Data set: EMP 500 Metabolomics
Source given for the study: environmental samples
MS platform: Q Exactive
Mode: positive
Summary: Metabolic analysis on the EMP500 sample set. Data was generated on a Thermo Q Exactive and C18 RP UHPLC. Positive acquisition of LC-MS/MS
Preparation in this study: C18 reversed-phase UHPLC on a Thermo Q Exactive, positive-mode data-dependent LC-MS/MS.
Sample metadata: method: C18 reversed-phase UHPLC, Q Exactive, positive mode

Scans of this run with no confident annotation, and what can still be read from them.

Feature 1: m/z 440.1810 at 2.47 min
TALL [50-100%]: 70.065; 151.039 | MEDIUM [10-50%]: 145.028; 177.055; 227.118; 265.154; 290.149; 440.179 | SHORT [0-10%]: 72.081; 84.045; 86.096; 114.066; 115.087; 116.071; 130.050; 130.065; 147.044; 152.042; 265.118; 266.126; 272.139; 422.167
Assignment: Likely formula C23H25N3O6 ([M+H]+, ion C23H26N3O6+).
Peak assignments: 440.179 precursor | 290.149 C15H20N3O3+ | 272.139 C15H18N3O2+ | 265.154 C14H21N2O3+ | 265.118 C13H17N2O4+ | 227.118 C14H15N2O+ | 177.055 C10H9O3+ | 151.039 C8H7O3+ | 145.028 C9H5O2+ | 130.065 C9H8N+ | 115.087 C5H11N2O+ | 114.066 C4H8N3O+ | 72.081 C4H10N+ | 70.065 C4H8N+

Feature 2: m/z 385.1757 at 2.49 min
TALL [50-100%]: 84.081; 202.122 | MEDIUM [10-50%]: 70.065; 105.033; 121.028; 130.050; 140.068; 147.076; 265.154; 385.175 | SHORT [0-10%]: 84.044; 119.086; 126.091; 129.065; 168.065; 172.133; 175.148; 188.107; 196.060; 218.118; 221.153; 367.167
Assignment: Tentative composition C21H25N2O5+.
Peak assignments: 385.175 precursor | 367.167 C21H23N2O4+ | 265.154 C14H21N2O3+ | 221.153 C14H21O2+ | 218.118 C13H16NO2+ | 202.122 C13H16NO+ | 196.060 C9H10NO4+ | 188.107 C12H14NO+ | 175.148 C13H19+ | 172.133 C9H18NO2+ | 168.065 C8H10NO3+ | 147.076 C5H11N2O3+ | 130.050 C5H8NO3+ | 129.065 C5H9N2O2+ | 126.091 C7H12NO+ | 121.028 C7H5O2+ | 119.086 C9H11+ | 105.033 C7H5O+ | 84.081 C5H10N+ | 84.044 C4H6NO+ | 70.065 C4H8N+

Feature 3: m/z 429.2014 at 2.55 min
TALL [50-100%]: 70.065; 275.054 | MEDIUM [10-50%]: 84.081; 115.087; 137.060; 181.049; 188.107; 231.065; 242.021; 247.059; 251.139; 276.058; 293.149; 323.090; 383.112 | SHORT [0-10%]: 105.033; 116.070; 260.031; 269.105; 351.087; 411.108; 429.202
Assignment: Tentative composition C23H29N2O6+. Another ion of the same compound would help confirm this.
Peak assignments: 429.202 precursor | 293.149 C15H21N2O4+ | 275.054 C14H11O6+ | 251.139 C13H19N2O3+ | 247.059 C13H11O5+ | 231.065 C13H11O4+ | 188.107 C12H14NO+ | 181.049 C9H9O4+ | 137.060 C8H9O2+ | 116.070 C5H10NO2+ | 115.087 C5H11N2O+ | 105.033 C7H5O+ | 84.081 C5H10N+ | 70.065 C4H8N+

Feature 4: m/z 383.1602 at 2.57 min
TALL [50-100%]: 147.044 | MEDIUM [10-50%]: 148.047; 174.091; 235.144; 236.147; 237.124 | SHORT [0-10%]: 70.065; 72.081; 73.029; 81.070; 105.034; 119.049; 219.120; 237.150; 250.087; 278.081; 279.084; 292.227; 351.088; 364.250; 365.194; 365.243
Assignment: Tentative composition C21H23N2O5+.
Peak assignments: 278.081 C17H12NO3+ | 237.124 C12H17N2O3+ | 235.144 C13H19N2O2+ | 174.091 C11H12NO+ | 147.044 C9H7O2+ | 119.049 C8H7O+ | 105.034 C7H5O+ | 72.081 C4H10N+ | 70.065 C4H8N+

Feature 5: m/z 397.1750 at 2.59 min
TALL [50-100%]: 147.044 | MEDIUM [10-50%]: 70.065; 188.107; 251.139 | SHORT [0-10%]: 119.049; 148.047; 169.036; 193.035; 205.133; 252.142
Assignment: Likely formula C22H24N2O5 ([M+H]+, ion C22H25N2O5+).
Chance of each structure for C22H24N2O5 [M+H]+: 0.12 O=C(C=Cc1ccc(O)cc1)NCCC(O)CNC(=O)C=Cc1ccc(O)cc1 (in silico) | 0.88 other
Peak assignments: 251.139 C13H19N2O3+ | 188.107 C12H14NO+ | 147.044 C9H7O2+ | 119.049 C8H7O+ | 70.065 C4H8N+

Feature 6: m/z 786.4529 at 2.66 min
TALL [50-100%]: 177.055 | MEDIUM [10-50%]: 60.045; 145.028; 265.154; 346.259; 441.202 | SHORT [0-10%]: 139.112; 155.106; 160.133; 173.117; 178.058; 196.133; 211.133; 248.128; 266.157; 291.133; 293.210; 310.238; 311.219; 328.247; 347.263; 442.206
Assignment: Fragments with one fitting formula: 160.133 C8H18NO2+, 60.045 C2H6NO+. Formula: undetermined. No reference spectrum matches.

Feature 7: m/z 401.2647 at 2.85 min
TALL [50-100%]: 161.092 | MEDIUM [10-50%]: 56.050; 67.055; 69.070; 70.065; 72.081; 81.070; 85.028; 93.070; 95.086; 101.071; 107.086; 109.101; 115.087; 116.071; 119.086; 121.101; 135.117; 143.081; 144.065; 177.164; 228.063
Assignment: Tentative composition C20H37N2O6+.
Peak assignments: 228.063 C10H12O6+• | 177.164 C13H21+ | 161.092 C6H13N2O3+ | 144.065 C6H10NO3+ | 143.081 C6H11N2O2+ | 135.117 C10H15+ | 121.101 C9H13+ | 119.086 C9H11+ | 116.071 C5H10NO2+ | 115.087 C5H11N2O+ | 109.101 C8H13+ | 107.086 C8H11+ | 101.071 C4H9N2O+ | 95.086 C7H11+ | 93.070 C7H9+ | 85.028 C4H5O2+ | 81.070 C6H9+ | 72.081 C4H10N+ | 70.065 C4H8N+ | 69.070 C5H9+ | 67.055 C5H7+ | 56.050 C3H6N+

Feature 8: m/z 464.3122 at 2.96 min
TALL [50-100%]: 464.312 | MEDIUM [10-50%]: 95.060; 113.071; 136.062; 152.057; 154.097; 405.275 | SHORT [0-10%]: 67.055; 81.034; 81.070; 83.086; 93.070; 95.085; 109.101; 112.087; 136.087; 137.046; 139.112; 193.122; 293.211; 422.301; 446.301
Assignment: Losses from the precursor: H2O to 446.301, C2H2O to 422.301. Fragments with one fitting formula: 113.071 C5H9N2O+, 109.101 C8H13+, 95.085 C7H11+, 95.060 C5H7N2+, 93.070 C7H9+, 83.086 C6H11+, 81.070 C6H9+, 81.034 C5H5O+, 67.055 C5H7+. Formula: undetermined. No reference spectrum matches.

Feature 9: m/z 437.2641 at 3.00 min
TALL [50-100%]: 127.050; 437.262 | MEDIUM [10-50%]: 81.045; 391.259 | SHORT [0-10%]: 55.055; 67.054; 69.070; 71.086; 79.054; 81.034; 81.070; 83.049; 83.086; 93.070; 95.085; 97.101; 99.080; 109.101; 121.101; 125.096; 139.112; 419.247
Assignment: Tentative composition C23H37N2O6+.
Peak assignments: 437.262 precursor | 391.259 C22H35N2O4+ | 139.112 C9H15O+ | 127.050 C5H7N2O2+ | 125.096 C8H13O+ | 121.101 C9H13+ | 109.101 C8H13+ | 99.080 C6H11O+ | 97.101 C7H13+ | 95.085 C7H11+ | 93.070 C7H9+ | 83.086 C6H11+ | 81.070 C6H9+ | 81.045 C4H5N2+ | 81.034 C5H5O+ | 79.054 C6H7+ | 71.086 C5H11+ | 69.070 C5H9+ | 67.054 C5H7+ | 55.055 C4H7+

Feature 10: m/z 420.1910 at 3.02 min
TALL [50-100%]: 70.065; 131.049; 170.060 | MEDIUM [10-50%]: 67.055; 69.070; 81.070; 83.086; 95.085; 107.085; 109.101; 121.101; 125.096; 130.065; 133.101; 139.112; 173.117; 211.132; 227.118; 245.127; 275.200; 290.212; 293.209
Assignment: Fragments with one fitting formula: 133.101 C10H13+, 130.065 C9H8N+, 125.096 C8H13O+, 121.101 C9H13+, 109.101 C8H13+, 107.085 C8H11+, 95.085 C7H11+, 83.086 C6H11+, 81.070 C6H9+, 70.065 C4H8N+, 69.070 C5H9+, 67.055 C5H7+. Possible markers: 70.065 (proline immonium). Formula: undetermined. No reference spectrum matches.

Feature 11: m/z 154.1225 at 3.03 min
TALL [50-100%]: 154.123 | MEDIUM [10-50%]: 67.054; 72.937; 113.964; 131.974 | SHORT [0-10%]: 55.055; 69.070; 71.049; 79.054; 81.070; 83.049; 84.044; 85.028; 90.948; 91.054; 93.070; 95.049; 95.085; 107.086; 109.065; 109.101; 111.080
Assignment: Tentative composition C9H16NO+.

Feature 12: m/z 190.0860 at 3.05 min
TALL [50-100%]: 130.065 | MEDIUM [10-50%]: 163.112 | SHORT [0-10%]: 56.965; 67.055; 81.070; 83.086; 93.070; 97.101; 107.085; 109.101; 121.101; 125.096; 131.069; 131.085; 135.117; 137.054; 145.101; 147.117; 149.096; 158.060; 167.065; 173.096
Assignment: Likely formula C11H11NO2 ([M+H]+, ion C11H12NO2+).
Chance of each structure for C11H11NO2 [M+H]+: 0.10 Indole-3-propionic acid, O=C(O)CCc1c[nH]c2ccccc12 | 0.90 other
Peak assignments: 131.085 C10H11+ | 130.065 C9H8N+ | 67.055 C5H7+

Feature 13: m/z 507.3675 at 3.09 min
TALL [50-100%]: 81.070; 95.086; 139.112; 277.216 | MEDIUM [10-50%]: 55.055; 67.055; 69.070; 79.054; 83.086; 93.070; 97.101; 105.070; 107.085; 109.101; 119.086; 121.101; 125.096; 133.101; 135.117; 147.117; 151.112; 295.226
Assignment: Fragments with one fitting formula: 147.117 C11H15+, 135.117 C10H15+, 133.101 C10H13+, 121.101 C9H13+, 119.086 C9H11+, 109.101 C8H13+, 107.085 C8H11+, 105.070 C8H9+, 97.101 C7H13+, 95.086 C7H11+, 93.070 C7H9+, 83.086 C6H11+, 81.070 C6H9+, 79.054 C6H7+, 69.070 C5H9+, 67.055 C5H7+, 55.055 C4H7+. Formula: undetermined. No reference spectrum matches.

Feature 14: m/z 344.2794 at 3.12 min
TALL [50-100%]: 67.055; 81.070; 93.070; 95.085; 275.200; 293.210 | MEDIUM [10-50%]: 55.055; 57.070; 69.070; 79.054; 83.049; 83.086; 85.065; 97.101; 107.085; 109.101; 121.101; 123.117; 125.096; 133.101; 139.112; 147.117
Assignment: Tentative composition C19H38NO4+.
Peak assignments: 147.117 C11H15+ | 139.112 C9H15O+ | 133.101 C10H13+ | 125.096 C8H13O+ | 123.117 C9H15+ | 121.101 C9H13+ | 109.101 C8H13+ | 107.085 C8H11+ | 97.101 C7H13+ | 95.085 C7H11+ | 93.070 C7H9+ | 85.065 C5H9O+ | 83.086 C6H11+ | 83.049 C5H7O+ | 81.070 C6H9+ | 79.054 C6H7+ | 69.070 C5H9+ | 67.055 C5H7+ | 57.070 C4H9+ | 55.055 C4H7+

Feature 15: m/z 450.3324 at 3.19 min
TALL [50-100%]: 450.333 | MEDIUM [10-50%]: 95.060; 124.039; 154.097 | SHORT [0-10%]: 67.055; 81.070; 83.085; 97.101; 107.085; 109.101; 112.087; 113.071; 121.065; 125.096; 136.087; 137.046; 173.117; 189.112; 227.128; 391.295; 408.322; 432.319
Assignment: Tentative composition C25H44N3O4+.
Peak assignments: 450.333 precursor | 408.322 C23H42N3O3+ | 391.295 C23H39N2O3+ | 227.128 C12H19O4+ | 189.112 C9H17O4+ | 173.117 C9H17O3+ | 154.097 C7H12N3O+ | 136.087 C7H10N3+ | 125.096 C8H13O+ | 124.039 C6H6NO2+ | 121.065 C8H9O+ | 113.071 C5H9N2O+ | 112.087 C5H10N3+ | 109.101 C8H13+ | 107.085 C8H11+ | 97.101 C7H13+ | 95.060 C5H7N2+ | 83.085 C6H11+ | 81.070 C6H9+ | 67.055 C5H7+

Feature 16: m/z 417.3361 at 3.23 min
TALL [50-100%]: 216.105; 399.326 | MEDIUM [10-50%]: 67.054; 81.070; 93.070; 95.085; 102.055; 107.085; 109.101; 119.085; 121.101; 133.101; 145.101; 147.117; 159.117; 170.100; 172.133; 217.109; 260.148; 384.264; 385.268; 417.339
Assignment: Ion formula C27H45O3+; adduct and structure open. Class: Steroids and steroid derivatives.
Chance of each structure for C27H44O3 [M+H]+: 0.34 Calcitriol, C=C1C(=CC=C2CCCC3(C)C2CCC3C(C)CCCC(C)(C)O)CC(O)CC1O | 0.20 Secalciferol, C=C1CCC(O)CC1=CC=C1CCCC2(C)C1CCC2C(C)CCC(O)C(C)(C)O | 0.08 20S,24S-dihydroxycholecalciferol, C=C1CCC(O)CC1=CC=C1CCCC2(C)C1CCC2C(C)(O)CCC(O)C(C)C | 0.38 other
Peak assignments: 417.339 precursor | 399.326 C27H43O2+ | 159.117 C12H15+ | 147.117 C11H15+ | 145.101 C11H13+ | 133.101 C10H13+ | 121.101 C9H13+ | 119.085 C9H11+ | 109.101 C8H13+ | 107.085 C8H11+ | 95.085 C7H11+ | 93.070 C7H9+ | 81.070 C6H9+ | 67.054 C5H7+

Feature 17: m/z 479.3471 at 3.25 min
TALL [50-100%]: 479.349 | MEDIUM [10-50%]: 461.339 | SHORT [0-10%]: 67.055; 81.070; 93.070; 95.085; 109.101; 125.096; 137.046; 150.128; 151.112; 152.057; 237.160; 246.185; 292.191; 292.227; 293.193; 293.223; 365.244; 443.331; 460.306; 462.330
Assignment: Tentative formulas, best first: C27H47N2O5+ (score 0.85, explains 76%). The first would be C27H46N2O5 as [M+H]+. Assuming C27H47N2O5+: fragments: 461.339 C27H45N2O4+, 365.244 C20H33N2O4+, 293.223 C17H29N2O2+, 292.227 C18H30NO2+, 292.191 C17H26NO3+, 246.185 C16H24NO+, 237.160 C13H21N2O2+, 151.112 C10H15O+, 150.128 C10H16N+, 125.096 C8H13O+, 109.101 C8H13+, 95.085 C7H11+, 93.070 C7H9+, 81.070 C6H9+, 67.055 C5H7+. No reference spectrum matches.

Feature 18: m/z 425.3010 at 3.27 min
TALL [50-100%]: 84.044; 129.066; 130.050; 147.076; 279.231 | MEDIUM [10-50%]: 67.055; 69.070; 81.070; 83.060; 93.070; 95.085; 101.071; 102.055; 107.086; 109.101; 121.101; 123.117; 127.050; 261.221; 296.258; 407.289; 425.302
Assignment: Likely formula C23H40N2O5 ([M+H]+, ion C23H41N2O5+). Class: Carboxylic acids and derivatives.
Peak assignments: 425.302 precursor | 407.289 C23H39N2O4+ | 296.258 C18H34NO2+ | 279.231 C18H31O2+ | 261.221 C18H29O+ | 147.076 C5H11N2O3+ | 130.050 C5H8NO3+ | 129.066 C5H9N2O2+ | 127.050 C5H7N2O2+ | 123.117 C9H15+ | 121.101 C9H13+ | 109.101 C8H13+ | 107.086 C8H11+ | 102.055 C4H8NO2+ | 101.071 C4H9N2O+ | 95.085 C7H11+ | 93.070 C7H9+ | 84.044 C4H6NO+ | 83.060 C4H7N2+ | 81.070 C6H9+ | 69.070 C5H9+ | 67.055 C5H7+

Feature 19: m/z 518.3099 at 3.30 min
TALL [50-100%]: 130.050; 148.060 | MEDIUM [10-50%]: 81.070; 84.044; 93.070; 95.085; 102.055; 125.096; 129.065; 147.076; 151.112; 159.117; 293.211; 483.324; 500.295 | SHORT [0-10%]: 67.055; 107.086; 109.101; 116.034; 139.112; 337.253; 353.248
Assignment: Tentative composition C29H44NO7+.
Peak assignments: 353.248 C24H33O2+ | 337.253 C24H33O+ | 293.211 C18H29O3+ | 159.117 C12H15+ | 151.112 C10H15O+ | 148.060 C5H10NO4+ | 139.112 C9H15O+ | 130.050 C5H8NO3+ | 125.096 C8H13O+ | 116.034 C4H6NO3+ | 109.101 C8H13+ | 107.086 C8H11+ | 102.055 C4H8NO2+ | 95.085 C7H11+ | 93.070 C7H9+ | 84.044 C4H6NO+ | 81.070 C6H9+ | 67.055 C5H7+

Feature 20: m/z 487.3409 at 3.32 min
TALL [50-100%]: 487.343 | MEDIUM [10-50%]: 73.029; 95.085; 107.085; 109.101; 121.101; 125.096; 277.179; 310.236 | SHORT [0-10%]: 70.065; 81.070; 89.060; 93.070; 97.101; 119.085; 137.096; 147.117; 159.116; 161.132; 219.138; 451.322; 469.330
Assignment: Losses from the precursor: H2O to 469.330, 2 H2O to 451.322. Fragments with one fitting formula: 161.132 C12H17+, 159.116 C12H15+, 147.117 C11H15+, 121.101 C9H13+, 119.085 C9H11+, 109.101 C8H13+, 107.085 C8H11+, 97.101 C7H13+, 95.085 C7H11+, 93.070 C7H9+, 89.060 C4H9O2+, 81.070 C6H9+, 73.029 C3H5O2+, 70.065 C4H8N+. Possible markers: 89.060 (polyethylene glycol unit), 70.065 (proline immonium). Formula: undetermined. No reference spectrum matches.

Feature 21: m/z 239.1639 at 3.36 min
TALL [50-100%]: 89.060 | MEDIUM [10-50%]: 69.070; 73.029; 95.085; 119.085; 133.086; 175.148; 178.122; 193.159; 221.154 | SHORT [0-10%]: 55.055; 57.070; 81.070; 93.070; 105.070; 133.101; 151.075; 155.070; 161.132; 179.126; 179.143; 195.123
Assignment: Ion formula C14H23O3+; adduct and structure open. A better scan would help confirm this.
Peak assignments: 221.154 C14H21O2+ | 193.159 C13H21O+ | 179.143 C12H19O+ | 175.148 C13H19+ | 161.132 C12H17+ | 155.070 C8H11O3+ | 151.075 C9H11O2+ | 133.101 C10H13+ | 119.085 C9H11+ | 105.070 C8H9+ | 95.085 C7H11+ | 93.070 C7H9+ | 81.070 C6H9+ | 73.029 C3H5O2+ | 69.070 C5H9+ | 57.070 C4H9+ | 55.055 C4H7+

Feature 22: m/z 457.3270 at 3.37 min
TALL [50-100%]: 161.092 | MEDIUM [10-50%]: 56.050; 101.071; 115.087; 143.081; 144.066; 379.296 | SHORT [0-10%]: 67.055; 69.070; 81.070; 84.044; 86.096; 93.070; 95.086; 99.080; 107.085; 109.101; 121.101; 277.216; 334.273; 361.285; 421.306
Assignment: Likely formula C24H44N2O6 ([M+H]+, ion C24H45N2O6+). Class: Carboxylic acids and derivatives.
Chance of each structure for C24H44N2O6 [M+H]+: 0.39 CNC(=O)CCC(NC(=O)CCCCCCCCCCCCCCCCC(=O)O)C(=O)O | 0.18 CNC(=O)C(CCC(=O)O)NC(=O)CCCCCCCCCCCCCCCCC(=O)O | 0.06 NCC(=O)C(CCC(=O)O)NC(=O)CCCCCCCCCCCCCCCCC(=O)O | 0.37 other
Peak assignments: 421.306 C24H41N2O4+ | 379.296 C22H39N2O3+ | 361.285 C22H37N2O2+ | 334.273 C21H36NO2+ | 277.216 C18H29O2+ | 161.092 C6H13N2O3+ | 144.066 C6H10NO3+ | 143.081 C6H11N2O2+ | 121.101 C9H13+ | 115.087 C5H11N2O+ | 109.101 C8H13+ | 107.085 C8H11+ | 101.071 C4H9N2O+ | 99.080 C6H11O+ | 95.086 C7H11+ | 93.070 C7H9+ | 86.096 C5H12N+ | 84.044 C4H6NO+ | 81.070 C6H9+ | 69.070 C5H9+ | 67.055 C5H7+ | 56.050 C3H6N+
